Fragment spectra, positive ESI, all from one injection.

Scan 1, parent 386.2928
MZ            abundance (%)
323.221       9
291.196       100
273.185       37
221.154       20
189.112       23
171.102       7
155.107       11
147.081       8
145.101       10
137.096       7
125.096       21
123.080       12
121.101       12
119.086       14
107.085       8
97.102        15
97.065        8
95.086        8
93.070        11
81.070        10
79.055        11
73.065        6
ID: Small ions: 171.102 C9H15O3+, 155.107 C9H15O2+, 145.101 C11H13+, 137.096 C9H13O+, 125.096 C8H13O+, 121.101 C9H13+, 119.086 C9H11+, 107.085 C8H11+, 97.102 C7H13+, 97.065 C6H9O+, 95.086 C7H11+, 93.070 C7H9+, 81.070 C6H9+, 79.055 C6H7+, 73.065 C4H9O+. tR 10.1 min.

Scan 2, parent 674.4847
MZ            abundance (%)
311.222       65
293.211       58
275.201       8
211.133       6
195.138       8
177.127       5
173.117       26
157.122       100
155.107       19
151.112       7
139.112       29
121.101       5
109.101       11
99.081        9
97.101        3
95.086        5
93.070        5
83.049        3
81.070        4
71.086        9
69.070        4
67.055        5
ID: Ion formula probably C36H68NO10+. Confidence 0.50. tR 9.9 min.
Annotated peaks: m/z 311.222 C18H31O4+; m/z 293.211 C18H29O3+; m/z 275.201 C18H27O2+; m/z 211.133 C12H19O3+; m/z 195.138 C12H19O2+; m/z 177.127 C12H17O+; m/z 173.117 C9H17O3+; m/z 157.122 C9H17O2+; m/z 155.107 C9H15O2+; m/z 151.112 C10H15O+; m/z 139.112 C9H15O+; m/z 121.101 C9H13+; m/z 109.101 C8H13+; m/z 99.081 C6H11O+; m/z 95.086 C7H11+; m/z 93.070 C7H9+; m/z 71.086 C5H11+; m/z 69.070 C5H9+; m/z 67.055 C5H7+

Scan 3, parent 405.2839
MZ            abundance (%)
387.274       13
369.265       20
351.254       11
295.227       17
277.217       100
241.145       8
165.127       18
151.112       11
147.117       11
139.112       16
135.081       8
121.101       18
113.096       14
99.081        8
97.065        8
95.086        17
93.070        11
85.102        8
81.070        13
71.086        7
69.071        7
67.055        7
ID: A weak lead: MG 18:1;O3, C21H40O7, [M+H]+. Confidence 0.53. tR 9.9 min.
Annotated peaks: m/z 387.274 C21H39O6+ (H2O lost); m/z 369.265 C21H37O5+ (2 H2O lost); m/z 351.254 C21H35O4+ (3 H2O lost); m/z 295.227 C18H31O3+; m/z 277.217 C18H29O2+; m/z 165.127 C11H17O+; m/z 151.112 C10H15O+; m/z 147.117 C11H15+; m/z 139.112 C9H15O+; m/z 135.081 C9H11O+; m/z 121.101 C9H13+; m/z 113.096 C7H13O+; m/z 99.081 C6H11O+; m/z 97.065 C6H9O+; m/z 95.086 C7H11+; m/z 93.070 C7H9+; m/z 85.102 C6H13+; m/z 81.070 C6H9+; m/z 71.086 C5H11+; m/z 69.071 C5H9+; m/z 67.055 C5H7+

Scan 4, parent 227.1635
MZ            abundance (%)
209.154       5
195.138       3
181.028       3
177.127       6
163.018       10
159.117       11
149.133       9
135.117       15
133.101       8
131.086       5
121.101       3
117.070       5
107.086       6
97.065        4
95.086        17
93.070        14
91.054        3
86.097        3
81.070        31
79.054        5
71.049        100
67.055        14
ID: A weak lead: FA 12:2;O methyl ester, C13H22O3, [M+H]+. Confidence 0.59. tR 10.3 min.
Annotated peaks: m/z 209.154 C13H21O2+ (H2O lost); m/z 177.127 C12H17O+ (CH6O2 lost); m/z 159.117 C12H15+ (CH8O3 lost); m/z 149.133 C11H17+ (C2H6O3 lost); m/z 135.117 C10H15+ (C3H8O3 lost); m/z 133.101 C10H13+ (C3H10O3 lost); m/z 131.086 C10H11+ (C3H12O3 lost); m/z 117.070 C9H9+; m/z 107.086 C8H11+; m/z 95.086 C7H11+; m/z 93.070 C7H9+; m/z 81.070 C6H9+; m/z 79.054 C6H7+; m/z 71.049 C4H7O+; m/z 67.055 C5H7+

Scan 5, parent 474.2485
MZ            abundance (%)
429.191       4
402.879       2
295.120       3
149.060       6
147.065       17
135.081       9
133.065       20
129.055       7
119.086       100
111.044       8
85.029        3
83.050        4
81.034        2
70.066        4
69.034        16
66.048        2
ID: Ion formula probably C26H36NO7+. Another ion of the same compound would help confirm this. Confidence 0.52. tR 10.4 min.
Annotated peaks: m/z 149.060 C9H9O2+; m/z 147.065 C6H11O4+; m/z 135.081 C9H11O+; m/z 133.065 C9H9O+; m/z 129.055 C6H9O3+; m/z 119.086 C9H11+; m/z 111.044 C6H7O2+; m/z 69.034 C4H5O+

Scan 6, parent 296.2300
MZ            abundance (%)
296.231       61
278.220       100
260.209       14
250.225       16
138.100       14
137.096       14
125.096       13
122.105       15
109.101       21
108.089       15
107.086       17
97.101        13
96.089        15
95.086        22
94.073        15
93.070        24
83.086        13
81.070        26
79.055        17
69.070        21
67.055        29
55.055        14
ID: The ion is C18H31O3+. What was isolated is the M+1 isotope of that ion. Confidence 0.98. tR 9.9 min.

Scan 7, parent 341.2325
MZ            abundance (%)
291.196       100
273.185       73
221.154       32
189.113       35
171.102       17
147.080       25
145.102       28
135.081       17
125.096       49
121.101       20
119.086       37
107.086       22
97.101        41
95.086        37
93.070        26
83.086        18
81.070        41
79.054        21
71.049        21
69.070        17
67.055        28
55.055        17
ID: Ion formula probably C19H33O5+. Confidence 0.50. tR 10.1 min.
Annotated peaks: m/z 291.196 C18H27O3+ (CH6O2 lost); m/z 273.185 C18H25O2+ (CH8O3 lost); m/z 221.154 C14H21O2+; m/z 189.113 C9H17O4+; m/z 171.102 C9H15O3+; m/z 147.080 C10H11O+; m/z 145.102 C11H13+; m/z 135.081 C9H11O+; m/z 125.096 C8H13O+; m/z 121.101 C9H13+; m/z 119.086 C9H11+; m/z 107.086 C8H11+; m/z 97.101 C7H13+; m/z 95.086 C7H11+; m/z 93.070 C7H9+; m/z 83.086 C6H11+; m/z 81.070 C6H9+; m/z 79.054 C6H7+; m/z 71.049 C4H7O+; m/z 69.070 C5H9+; m/z 67.055 C5H7+; m/z 55.055 C4H7+

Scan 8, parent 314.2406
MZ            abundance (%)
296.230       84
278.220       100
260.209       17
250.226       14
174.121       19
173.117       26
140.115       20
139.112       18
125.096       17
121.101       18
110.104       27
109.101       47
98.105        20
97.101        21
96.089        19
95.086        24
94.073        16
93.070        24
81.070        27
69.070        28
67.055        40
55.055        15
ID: The ion is C18H33O4+. What was isolated is the M+1 isotope of that ion. tR 9.9 min.

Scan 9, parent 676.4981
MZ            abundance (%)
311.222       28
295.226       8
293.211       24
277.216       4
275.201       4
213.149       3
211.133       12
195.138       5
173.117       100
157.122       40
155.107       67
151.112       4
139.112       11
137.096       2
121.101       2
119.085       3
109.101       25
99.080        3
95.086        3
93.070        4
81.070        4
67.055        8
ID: Ion formula probably C36H70NO10+. Confidence 0.50. tR 10.0 min.
Annotated peaks: m/z 311.222 C18H31O4+; m/z 295.226 C18H31O3+; m/z 293.211 C18H29O3+; m/z 277.216 C18H29O2+; m/z 211.133 C12H19O3+; m/z 195.138 C12H19O2+; m/z 173.117 C9H17O3+; m/z 157.122 C9H17O2+; m/z 155.107 C9H15O2+; m/z 151.112 C10H15O+; m/z 139.112 C9H15O+; m/z 109.101 C8H13+; m/z 67.055 C5H7+

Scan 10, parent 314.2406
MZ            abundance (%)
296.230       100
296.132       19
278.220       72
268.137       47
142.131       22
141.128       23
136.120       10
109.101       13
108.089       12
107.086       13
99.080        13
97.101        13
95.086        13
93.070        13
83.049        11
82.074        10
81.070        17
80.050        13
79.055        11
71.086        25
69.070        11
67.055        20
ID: The ion is C18H33O4+. What was isolated is the M+1 isotope of that ion. tR 10.4 min.

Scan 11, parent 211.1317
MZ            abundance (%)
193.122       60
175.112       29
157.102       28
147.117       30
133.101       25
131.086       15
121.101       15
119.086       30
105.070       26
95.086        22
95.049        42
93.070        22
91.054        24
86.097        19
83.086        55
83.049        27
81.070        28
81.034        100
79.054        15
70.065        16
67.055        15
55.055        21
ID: Small ions: 147.117 C11H15+, 133.101 C10H13+, 121.101 C9H13+, 119.086 C9H11+, 105.070 C8H9+, 95.086 C7H11+, 95.049 C6H7O+, 93.070 C7H9+, 91.054 C7H7+, 86.097 C5H12N+, 83.086 C6H11+, 83.049 C5H7O+, 81.070 C6H9+, 81.034 C5H5O+, 79.054 C6H7+, 67.055 C5H7+, 55.055 C4H7+. tR 10.1 min.

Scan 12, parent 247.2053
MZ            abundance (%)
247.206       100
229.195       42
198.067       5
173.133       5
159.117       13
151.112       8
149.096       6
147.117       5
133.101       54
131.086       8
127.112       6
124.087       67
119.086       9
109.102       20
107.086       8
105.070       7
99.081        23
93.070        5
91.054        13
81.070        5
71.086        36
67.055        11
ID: The ion is C17H27O+. Confidence 1.00. tR 10.2 min.
Annotated peaks: m/z 247.206 C17H27O+ precursor; m/z 229.195 C17H25+ (H2O lost); m/z 173.133 C13H17+ (C4H10O lost); m/z 159.117 C12H15+ (C5H12O lost); m/z 151.112 C10H15O+ (C7H12 lost); m/z 149.096 C10H13O+ (C7H14 lost); m/z 147.117 C11H15+; m/z 133.101 C10H13+; m/z 131.086 C10H11+; m/z 127.112 C8H15O+; m/z 119.086 C9H11+; m/z 109.102 C8H13+; m/z 107.086 C8H11+; m/z 105.070 C8H9+; m/z 99.081 C6H11O+; m/z 93.070 C7H9+; m/z 91.054 C7H7+; m/z 81.070 C6H9+; m/z 71.086 C5H11+; m/z 67.055 C5H7+

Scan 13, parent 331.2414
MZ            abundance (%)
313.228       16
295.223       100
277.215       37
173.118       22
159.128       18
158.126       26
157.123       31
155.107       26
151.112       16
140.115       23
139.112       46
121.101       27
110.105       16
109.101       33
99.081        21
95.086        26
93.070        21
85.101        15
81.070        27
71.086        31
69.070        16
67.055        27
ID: Small ions: 157.123 C9H17O2+, 155.107 C9H15O2+, 139.112 C9H15O+, 121.101 C9H13+, 109.101 C8H13+, 99.081 C6H11O+, 95.086 C7H11+, 93.070 C7H9+, 85.101 C6H13+, 81.070 C6H9+, 71.086 C5H11+, 69.070 C5H9+, 67.055 C5H7+. tR 9.9 min.

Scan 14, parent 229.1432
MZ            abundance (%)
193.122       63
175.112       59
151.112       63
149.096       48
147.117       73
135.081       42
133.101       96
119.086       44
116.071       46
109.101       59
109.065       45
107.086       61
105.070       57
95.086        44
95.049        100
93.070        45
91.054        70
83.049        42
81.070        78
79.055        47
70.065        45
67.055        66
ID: Neutral losses: 2 H2O to 193.122, 3 H2O to 175.112. Small ions: 151.112 C10H15O+, 109.101 C8H13+, 109.065 C7H9O+, 107.086 C8H11+, 95.086 C7H11+, 95.049 C6H7O+, 93.070 C7H9+, 83.049 C5H7O+, 81.070 C6H9+, 79.055 C6H7+, 70.065 C4H8N+, 67.055 C5H7+. tR 10.4 min.

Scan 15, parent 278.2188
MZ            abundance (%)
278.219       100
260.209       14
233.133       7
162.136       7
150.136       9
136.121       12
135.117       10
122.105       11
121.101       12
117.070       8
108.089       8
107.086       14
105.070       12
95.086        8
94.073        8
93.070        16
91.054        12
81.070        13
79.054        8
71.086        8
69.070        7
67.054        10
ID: Ion formula probably C18H29O2+. What was isolated is the M+1 isotope of that ion. Confidence 0.65. tR 10.2 min.

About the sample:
Source: Bacteroides thetaiotaomicron
Acquired on: Q Exactive
Study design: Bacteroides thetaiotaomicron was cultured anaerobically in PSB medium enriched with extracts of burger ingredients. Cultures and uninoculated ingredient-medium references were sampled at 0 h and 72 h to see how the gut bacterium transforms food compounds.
Extract: C18 SPE, methanol-water (1:1)
Medium: PSB
Time: 0 h
Treatment: Tomato extract
Strain: VPI-5482
Method: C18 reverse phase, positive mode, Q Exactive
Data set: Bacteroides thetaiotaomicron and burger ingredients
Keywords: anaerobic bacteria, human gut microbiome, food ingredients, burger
